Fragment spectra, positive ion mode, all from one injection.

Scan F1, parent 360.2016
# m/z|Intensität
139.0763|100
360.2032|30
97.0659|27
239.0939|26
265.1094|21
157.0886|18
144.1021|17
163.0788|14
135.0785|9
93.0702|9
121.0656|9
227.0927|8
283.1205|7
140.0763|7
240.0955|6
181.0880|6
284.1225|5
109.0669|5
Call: Likely formula C17H29NO7 ([M+H]+, ion C17H30NO7+). Likely class: Fatty Acyls. (p = 0.90). Eluted at 2.6 min.
Assigned peaks: m/z 93.0702 C7H9+; m/z 97.0659 C6H9O+; m/z 109.0669 C7H9O+; m/z 121.0656 C8H9O+; m/z 139.0763 C8H11O2+; m/z 144.1021 C7H14NO2+; m/z 157.0886 C8H13O3+; m/z 163.0788 C10H11O2+; m/z 181.0880 C10H13O3+; m/z 227.0927 C11H15O5+; m/z 265.1094 C14H17O5+ (loss of C3H13NO2); m/z 283.1205 C14H19O6+ (loss of C3H11NO); m/z 360.2032 precursor

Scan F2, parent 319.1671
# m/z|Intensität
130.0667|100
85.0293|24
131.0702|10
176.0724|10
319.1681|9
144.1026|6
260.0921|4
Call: Tentatively C[N+](C)(C)CC(CC(=O)[O-])OC(=O)Cc1c[nH]c2ccccc12 (C17H22N2O4, [M+H]+). (p = 0.64). Eluted at 2.9 min.
Ranked candidates for C17H22N2O4 [M+H]+: C[N+](C)(C)CC(CC(=O)[O-])OC(=O)Cc1c[nH]c2ccccc12 (0.64); other (0.36)
Assigned peaks: m/z 85.0293 C4H5O2+; m/z 130.0667 C9H8N+; m/z 144.1026 C7H14NO2+; m/z 176.0724 C10H10NO2+; m/z 260.0921 C14H14NO4+ (loss of C3H9N); m/z 319.1681 precursor

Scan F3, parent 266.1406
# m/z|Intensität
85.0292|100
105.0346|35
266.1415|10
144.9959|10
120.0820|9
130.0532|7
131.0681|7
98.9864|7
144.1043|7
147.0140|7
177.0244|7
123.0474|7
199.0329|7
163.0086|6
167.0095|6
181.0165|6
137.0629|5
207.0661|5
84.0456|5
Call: The ion is C14H20NO4+. A better scan would help confirm this. (p = 0.97). Eluted at 2.3 min.
Assigned peaks: m/z 84.0456 C4H6NO+; m/z 85.0292 C4H5O2+; m/z 105.0346 C7H5O+; m/z 120.0820 C8H10N+; m/z 144.1043 C7H14NO2+; m/z 207.0661 C11H11O4+ (loss of C3H9N); m/z 266.1415 precursor

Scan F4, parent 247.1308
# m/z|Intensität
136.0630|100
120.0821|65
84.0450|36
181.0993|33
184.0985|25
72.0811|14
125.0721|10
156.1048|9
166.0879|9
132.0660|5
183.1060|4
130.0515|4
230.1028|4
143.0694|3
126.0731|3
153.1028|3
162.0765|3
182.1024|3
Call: Likely formula C10H18N2O5 ([M+H]+, ion C10H19N2O5+). Likely class: Carboxylic acids and derivatives. (p = 0.80). Eluted at 0.5 min.
Ranked candidates for C10H18N2O5 [M+H]+: gamma-glutamylvaline, CC(C)C(NC(=O)CCC(N)C(=O)O)C(=O)O (0.27); 2-amino-5-[[(1S)-1-carboxybutyl]amino]-5-oxopentanoic acid, CCCC(NC(=O)CCC(N)C(=O)O)C(=O)O (0.07); other (0.66)
Assigned peaks: m/z 72.0811 C4H10N+; m/z 84.0450 C4H6NO+; m/z 120.0821 C8H10N+; m/z 125.0721 C6H9N2O+; m/z 130.0515 C5H8NO3+; m/z 132.0660 C5H10NO3+; m/z 136.0630 C4H10NO4+; m/z 156.1048 C8H14NO2+ (loss of C2H5NO3); m/z 166.0879 C9H12NO2+ (loss of CH7NO3); m/z 181.0993 C9H13N2O2+ (loss of CH6O3); m/z 184.0985 C9H14NO3+ (loss of CH5NO2)

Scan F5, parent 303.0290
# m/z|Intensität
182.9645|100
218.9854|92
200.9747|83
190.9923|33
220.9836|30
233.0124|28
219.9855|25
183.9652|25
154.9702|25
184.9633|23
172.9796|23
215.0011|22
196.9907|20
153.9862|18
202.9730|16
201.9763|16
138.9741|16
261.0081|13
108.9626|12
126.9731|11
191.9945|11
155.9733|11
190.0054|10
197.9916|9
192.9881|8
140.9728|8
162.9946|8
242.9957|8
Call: Reads as inorganic or metal-containing ion. (p = 0.80). Eluted at 0.2 min.

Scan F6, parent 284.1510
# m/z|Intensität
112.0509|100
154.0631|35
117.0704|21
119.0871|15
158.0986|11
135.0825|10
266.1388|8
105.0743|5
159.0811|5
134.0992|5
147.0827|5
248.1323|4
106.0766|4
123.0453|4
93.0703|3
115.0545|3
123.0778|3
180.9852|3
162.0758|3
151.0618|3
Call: The ion is C14H22NO5+. A better scan would help confirm this. Eluted at 0.6 min.

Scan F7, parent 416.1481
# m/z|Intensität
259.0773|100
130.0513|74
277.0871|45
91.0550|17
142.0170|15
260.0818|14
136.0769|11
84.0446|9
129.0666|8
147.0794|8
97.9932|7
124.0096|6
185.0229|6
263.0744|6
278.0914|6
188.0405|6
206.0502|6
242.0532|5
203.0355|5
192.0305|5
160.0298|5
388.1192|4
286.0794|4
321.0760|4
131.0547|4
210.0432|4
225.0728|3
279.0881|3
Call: Candidate ion formulas, none certain: C20H22N3O7+, score 0.25. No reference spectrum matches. Eluted at 2.0 min.

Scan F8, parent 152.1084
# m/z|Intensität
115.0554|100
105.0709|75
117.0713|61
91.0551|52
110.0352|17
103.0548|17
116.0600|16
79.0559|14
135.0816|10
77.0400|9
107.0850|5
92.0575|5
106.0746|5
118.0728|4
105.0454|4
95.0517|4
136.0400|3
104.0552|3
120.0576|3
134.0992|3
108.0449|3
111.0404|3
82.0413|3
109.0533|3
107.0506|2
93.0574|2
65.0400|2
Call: The ion is C9H14NO+. Likely class: Benzene and substituted derivatives. (p = 1.00). Eluted at 0.4 min.
Assigned peaks: m/z 77.0400 C6H5+ (loss of C3H9NO); m/z 79.0559 C6H7+ (loss of C3H7NO); m/z 91.0551 C7H7+ (loss of C2H7NO); m/z 103.0548 C8H7+ (loss of CH7NO); m/z 105.0709 C8H9+ (loss of CH5NO); m/z 107.0850 C8H11+ (loss of CH3NO); m/z 117.0713 C9H9+ (loss of H2O + NH3); m/z 135.0816 C9H11O+ (loss of NH3)

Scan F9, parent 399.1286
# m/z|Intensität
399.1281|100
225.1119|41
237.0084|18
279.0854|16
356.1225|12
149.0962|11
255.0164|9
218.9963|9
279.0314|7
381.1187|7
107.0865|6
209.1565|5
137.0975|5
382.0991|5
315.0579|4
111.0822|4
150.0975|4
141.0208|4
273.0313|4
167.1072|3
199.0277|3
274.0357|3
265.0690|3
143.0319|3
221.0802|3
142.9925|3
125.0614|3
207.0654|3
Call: The ion is C17H20N4NaO6+. Likely class: Pteridines and derivatives. A better scan would help confirm this. (p = 0.97). Eluted at 2.8 min.
Assigned peaks: m/z 107.0865 C8H11+; m/z 111.0822 C7H11O+; m/z 125.0614 C7H9O2+; m/z 137.0975 C9H13O+; m/z 141.0208 C6H5O4+; m/z 279.0314 C14H8NaO5+; m/z 315.0579 C13H12N2NaO6+ (loss of C4H8N2); m/z 356.1225 C16H19N3NaO5+ (loss of HNCO); m/z 381.1187 C17H18N4NaO5+ (loss of H2O); m/z 399.1281 precursor

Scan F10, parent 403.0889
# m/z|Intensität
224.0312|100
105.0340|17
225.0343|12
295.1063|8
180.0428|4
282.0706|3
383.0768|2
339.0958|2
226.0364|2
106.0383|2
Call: Candidate ion formulas, none certain: C15H20N2O9P+, score 0.10. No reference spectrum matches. Eluted at 1.6 min.

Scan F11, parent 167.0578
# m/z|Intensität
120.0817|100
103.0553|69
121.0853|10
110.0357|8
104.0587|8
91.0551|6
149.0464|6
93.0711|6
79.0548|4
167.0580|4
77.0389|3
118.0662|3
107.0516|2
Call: The ion is C6H7N4O2+. Much of the strong signal is not assigned to this ion. Eluted at 0.5 min.

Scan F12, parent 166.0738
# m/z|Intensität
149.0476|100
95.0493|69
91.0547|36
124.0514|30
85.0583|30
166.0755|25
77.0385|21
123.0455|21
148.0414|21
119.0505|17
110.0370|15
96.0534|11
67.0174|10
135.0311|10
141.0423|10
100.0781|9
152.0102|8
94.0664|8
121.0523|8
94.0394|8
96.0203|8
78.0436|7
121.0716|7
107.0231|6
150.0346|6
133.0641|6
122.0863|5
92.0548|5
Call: Likely formula C6H7N5O ([M+H]+, ion C6H8N5O+). Eluted at 0.3 min.

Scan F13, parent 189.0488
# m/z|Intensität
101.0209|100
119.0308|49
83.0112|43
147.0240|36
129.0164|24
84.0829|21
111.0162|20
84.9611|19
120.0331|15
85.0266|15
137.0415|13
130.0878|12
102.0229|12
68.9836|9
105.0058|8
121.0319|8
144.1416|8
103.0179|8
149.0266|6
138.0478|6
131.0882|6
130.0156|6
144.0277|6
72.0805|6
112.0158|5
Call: Formula: undetermined. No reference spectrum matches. Eluted at 0.2 min.

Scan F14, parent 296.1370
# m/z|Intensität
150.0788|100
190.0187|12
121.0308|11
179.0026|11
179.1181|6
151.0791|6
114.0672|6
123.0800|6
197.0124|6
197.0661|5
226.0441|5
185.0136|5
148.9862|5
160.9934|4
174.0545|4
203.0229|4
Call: Likely formula C12H17N5O4 ([M+H]+, ion C12H18N5O4+). (p = 0.87). Eluted at 0.9 min.
Ranked candidates for C12H17N5O4 [M+H]+: N(6),2'-O-dimethyladenosine, CNc1ncnc2c1ncn2C1OC(CO)C(O)C1OC (0.19); CNc1ncnc2c1ncn2C1OC(CO)C(O)C1(C)O (0.05); CNc1ncnc2c1ncn2C1OC(CO)C(OC)C1O (0.03); other (0.73)
Assigned peaks: m/z 114.0672 C4H8N3O+; m/z 121.0308 C7H5O2+; m/z 150.0788 C6H8N5+

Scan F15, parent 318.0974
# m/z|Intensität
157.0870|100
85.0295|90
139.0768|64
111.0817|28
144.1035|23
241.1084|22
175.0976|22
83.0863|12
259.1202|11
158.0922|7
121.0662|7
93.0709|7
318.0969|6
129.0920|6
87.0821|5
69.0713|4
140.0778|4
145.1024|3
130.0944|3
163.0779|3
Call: Fragments with one fitting formula: 83.0863 C6H11+. Formula: undetermined. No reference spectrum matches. Eluted at 2.6 min.

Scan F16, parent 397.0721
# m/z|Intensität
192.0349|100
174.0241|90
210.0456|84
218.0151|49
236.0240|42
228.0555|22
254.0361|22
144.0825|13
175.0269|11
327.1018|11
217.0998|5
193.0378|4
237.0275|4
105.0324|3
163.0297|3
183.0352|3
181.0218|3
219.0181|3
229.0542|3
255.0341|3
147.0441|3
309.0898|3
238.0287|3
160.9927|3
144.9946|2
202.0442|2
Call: Candidate ion formulas, none certain: C16H17N2O8S+, score 0.24. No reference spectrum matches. Eluted at 1.6 min.

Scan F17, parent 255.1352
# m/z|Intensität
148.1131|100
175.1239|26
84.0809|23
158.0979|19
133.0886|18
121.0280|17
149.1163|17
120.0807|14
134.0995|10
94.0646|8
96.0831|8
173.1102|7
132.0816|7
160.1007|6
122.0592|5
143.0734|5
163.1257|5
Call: Likely formula C12H18N2O4 ([M+H]+, ion C12H19N2O4+). (p = 0.89). Eluted at 0.8 min.
Ranked candidates for C12H18N2O4 [M+H]+: pyrraline, NC(CCCCn1c(C=O)ccc1CO)C(=O)O (0.30); other (0.70)
Assigned peaks: m/z 84.0809 C5H10N+; m/z 94.0646 C6H8N+; m/z 96.0831 C6H10N+; m/z 120.0807 C8H10N+; m/z 121.0280 C7H5O2+; m/z 132.0816 C9H10N+; m/z 133.0886 C6H13O3+; m/z 134.0995 C9H12N+; m/z 143.0734 C7H11O3+; m/z 148.1131 C10H14N+; m/z 158.0979 C11H12N+ (loss of CH7NO4); m/z 163.1257 C10H15N2+ (loss of C2H4O4); m/z 173.1102 C11H13N2+ (loss of CH6O4); m/z 175.1239 C11H15N2+ (loss of CH4O4)

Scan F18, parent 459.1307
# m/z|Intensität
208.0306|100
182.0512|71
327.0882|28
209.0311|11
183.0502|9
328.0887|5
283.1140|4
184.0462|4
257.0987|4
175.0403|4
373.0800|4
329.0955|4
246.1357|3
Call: Likely CSc1nc(NC(=O)NC(C(=O)O)C(C)O)c2ncn(C3OC(CO)C(O)C3O)c2n1 (C16H22N6O8S, [M+H]+). (p = 0.74). Eluted at 2.8 min.
Ranked candidates for C16H22N6O8S [M+H]+: CSc1nc(NC(=O)NC(C(=O)O)C(C)O)c2ncn(C3OC(CO)C(O)C3O)c2n1 (0.74); other (0.26)

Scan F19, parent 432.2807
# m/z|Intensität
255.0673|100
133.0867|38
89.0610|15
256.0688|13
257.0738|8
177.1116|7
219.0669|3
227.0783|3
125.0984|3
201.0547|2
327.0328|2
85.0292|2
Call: The ion is C18H42NO10+. Much of the strong signal is not assigned to this ion. Eluted at 3.0 min.

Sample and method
Organism: Homo sapiens
Acquired on: maXis
Study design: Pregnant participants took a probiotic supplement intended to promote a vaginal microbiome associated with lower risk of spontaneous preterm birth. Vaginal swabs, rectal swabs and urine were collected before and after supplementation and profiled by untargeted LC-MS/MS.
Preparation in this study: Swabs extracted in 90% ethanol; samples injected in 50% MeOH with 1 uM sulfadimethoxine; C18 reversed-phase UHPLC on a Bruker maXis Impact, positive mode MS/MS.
Material: urine
Treatment: before probiotic supplement
Method: C18 RP-UHPLC, positive, Bruker maXis Impact
Clinical group: pregnant
Dataset: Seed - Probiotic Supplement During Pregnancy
